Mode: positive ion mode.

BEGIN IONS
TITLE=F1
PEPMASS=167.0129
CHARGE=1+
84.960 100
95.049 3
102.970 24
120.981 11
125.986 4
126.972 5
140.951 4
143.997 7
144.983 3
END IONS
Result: Reads as inorganic or metal-containing ion. (p = 0.80). tR 4.8 min.

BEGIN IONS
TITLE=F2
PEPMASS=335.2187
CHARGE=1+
81.071 1 C6H9+
95.086 1 C7H11+
195.099 2 C9H16NaO3+
276.236 1
277.215 1
294.242 1
335.219 100 C18H32NaO4+ (precursor)
END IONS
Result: Tentative composition C18H32NaO4+. (p = 0.85). tR 4.8 min.

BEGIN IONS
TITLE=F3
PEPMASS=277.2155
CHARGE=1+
67.055 36 C5H7+
69.070 17 C5H9+
71.086 16 C5H11+
79.054 21 C6H7+
81.070 45 C6H9+
83.086 11 C6H11+
93.070 43 C7H9+
95.085 36 C7H11+
99.080 12 C6H11O+
105.070 14 C8H9+
107.086 32 C8H11+
109.101 22 C8H13+
119.086 15 C9H11+
121.101 30 C9H13+
133.101 15 C10H13+
135.117 31 C10H15+
147.117 15 C11H15+
149.023 12
149.132 19 C11H17+
151.112 11 C10H15O+
161.132 14 C12H17+
163.112 12 C11H15O+
183.912 15
201.923 14
213.923 98
231.933 26
236.938 19
277.215 100 C18H29O2+ (precursor)
END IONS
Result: Ion formula C18H29O2+; adduct and structure open. (p = 0.90). tR 4.8 min.

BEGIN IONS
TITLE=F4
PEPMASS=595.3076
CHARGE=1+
59.050 16 C3H7O+
81.071 30 C6H9+
83.050 28 C5H7O+
83.086 31 C6H11+
93.070 14 C7H9+
95.086 46 C7H11+
97.065 15 C6H9O+
97.102 47 C7H13+
99.045 15 C5H7O2+
107.086 51 C8H11+
109.103 31
123.082 47
125.098 100
133.103 16
137.097 17 C9H13O+
149.097 13 C10H13O+
165.092 14 C10H13O2+
167.108 31
171.104 15
181.086 36 C10H13O3+
189.113 49 C9H17O4+
211.098 45 C11H15O4+
227.131 45
245.141 14
353.194 91
407.207 16
409.226 33
447.353 14
END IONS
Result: Tentative composition C29H48NaO11+. This ion alone may not settle the call. (p = 0.83). tR 4.8 min.

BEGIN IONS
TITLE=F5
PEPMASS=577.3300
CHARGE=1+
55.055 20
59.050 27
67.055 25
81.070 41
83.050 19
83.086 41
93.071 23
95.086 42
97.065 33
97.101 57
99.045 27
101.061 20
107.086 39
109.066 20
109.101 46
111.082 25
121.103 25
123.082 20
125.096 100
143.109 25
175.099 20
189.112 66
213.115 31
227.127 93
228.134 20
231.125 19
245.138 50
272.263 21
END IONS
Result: Low-mass fragments fit 111.082 C7H11O+, 109.101 C8H13+, 109.066 C7H9O+, 107.086 C8H11+, 101.061 C5H9O2+, 99.045 C5H7O2+, 97.101 C7H13+, 95.086 C7H11+, 93.071 C7H9+, 83.086 C6H11+, 83.050 C5H7O+, 81.070 C6H9+, 67.055 C5H7+, 59.050 C3H7O+, 55.055 C4H7+. tR 4.9 min.

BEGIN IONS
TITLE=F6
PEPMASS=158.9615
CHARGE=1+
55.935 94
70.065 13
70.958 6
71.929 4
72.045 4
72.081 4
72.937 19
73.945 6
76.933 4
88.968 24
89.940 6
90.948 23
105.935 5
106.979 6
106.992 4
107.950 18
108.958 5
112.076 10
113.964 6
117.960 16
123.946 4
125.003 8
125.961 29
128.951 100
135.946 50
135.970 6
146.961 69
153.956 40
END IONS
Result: Reads as inorganic or metal-containing ion. (p = 0.80). tR 4.9 min.

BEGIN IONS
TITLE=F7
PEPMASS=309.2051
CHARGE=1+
57.070 49 C4H9+
67.055 19 C5H7+
71.086 60 C5H11+
81.070 23 C6H9+
85.065 53 C5H9O+
93.070 20 C7H9+
95.049 24 C6H7O+
95.085 23 C7H11+
99.080 65 C6H11O+
107.050 15 C7H7O+
107.085 21 C8H11+
109.101 22 C8H13+
123.080 27
125.096 15
131.086 15 C10H11+
133.101 15 C10H13+
137.096 29 C9H13O+
151.112 29 C10H15O+
163.112 18 C11H15O+
165.092 17 C10H13O2+
175.112 29 C12H15O+
179.107 25 C11H15O2+
193.123 53 C12H17O2+
207.138 39 C13H19O2+
245.190 33 C17H25O+
273.184 34 C18H25O2+
291.195 100 C18H27O3+
292.199 29
END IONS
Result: Tentatively the lipid FA 18:4;O2 (C18H28O4, [M+H]+). (p = 0.67). tR 4.9 min.

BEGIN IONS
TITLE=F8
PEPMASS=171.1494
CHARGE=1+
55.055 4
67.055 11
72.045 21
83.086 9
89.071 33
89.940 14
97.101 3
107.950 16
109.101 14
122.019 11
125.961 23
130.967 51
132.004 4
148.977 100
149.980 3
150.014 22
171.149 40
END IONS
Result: Tentative composition C9H19N2O+. Much of the strong signal is not assigned to this ion. tR 4.9 min.

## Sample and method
Species: Homo sapiens
Mass spectrometer: Q Exactive
Study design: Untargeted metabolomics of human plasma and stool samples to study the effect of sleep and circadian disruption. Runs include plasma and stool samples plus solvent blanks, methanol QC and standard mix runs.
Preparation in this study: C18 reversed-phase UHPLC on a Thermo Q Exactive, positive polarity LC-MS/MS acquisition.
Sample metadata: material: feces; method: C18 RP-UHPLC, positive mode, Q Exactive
Study: ONR HumanStudy
Keywords: Sleep
